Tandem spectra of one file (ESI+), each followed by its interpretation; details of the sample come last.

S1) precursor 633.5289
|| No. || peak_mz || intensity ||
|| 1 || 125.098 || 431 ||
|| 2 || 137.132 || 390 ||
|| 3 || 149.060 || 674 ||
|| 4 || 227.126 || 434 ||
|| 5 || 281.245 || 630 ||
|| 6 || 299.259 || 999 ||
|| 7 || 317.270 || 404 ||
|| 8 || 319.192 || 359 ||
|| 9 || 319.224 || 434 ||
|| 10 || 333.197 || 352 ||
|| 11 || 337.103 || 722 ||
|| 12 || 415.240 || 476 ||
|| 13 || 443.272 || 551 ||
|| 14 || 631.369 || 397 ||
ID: Ion formula probably C36H73O8+. This ion alone may not settle the call. Elutes at 5.7 min.

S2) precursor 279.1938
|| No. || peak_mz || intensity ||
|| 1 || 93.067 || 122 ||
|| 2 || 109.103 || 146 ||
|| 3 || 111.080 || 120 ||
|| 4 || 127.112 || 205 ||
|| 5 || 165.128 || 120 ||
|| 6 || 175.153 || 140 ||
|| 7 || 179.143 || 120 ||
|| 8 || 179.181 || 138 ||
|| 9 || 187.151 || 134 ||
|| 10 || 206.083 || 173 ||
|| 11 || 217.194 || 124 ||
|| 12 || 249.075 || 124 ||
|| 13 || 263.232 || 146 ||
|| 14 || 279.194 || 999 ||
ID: Ion formula probably C17H27O3+. This spectrum alone may not be enough to confirm it. Much of the strong signal is not assigned to this ion. Elutes at 5.8 min.

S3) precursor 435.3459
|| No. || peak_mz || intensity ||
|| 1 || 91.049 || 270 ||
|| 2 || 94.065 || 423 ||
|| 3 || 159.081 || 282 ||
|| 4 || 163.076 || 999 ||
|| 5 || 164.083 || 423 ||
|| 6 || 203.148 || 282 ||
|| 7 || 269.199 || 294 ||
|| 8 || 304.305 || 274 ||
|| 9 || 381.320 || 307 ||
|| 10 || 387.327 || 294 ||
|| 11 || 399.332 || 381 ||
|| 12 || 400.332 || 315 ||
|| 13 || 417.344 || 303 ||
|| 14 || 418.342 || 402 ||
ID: Ion formula probably C27H47O4+. A better scan would help confirm this. Much of the strong signal is not assigned to this ion. Elutes at 6.3 min.

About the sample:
Organism: Homo sapiens
Acquired on: maXis (Bruker Daltonics maXis series)
Preparation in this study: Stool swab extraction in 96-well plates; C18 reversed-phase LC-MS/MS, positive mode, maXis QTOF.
Run details: material: human stool
Data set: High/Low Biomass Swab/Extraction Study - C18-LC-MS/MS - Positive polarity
Tags: HighBiomass, LowBiomass
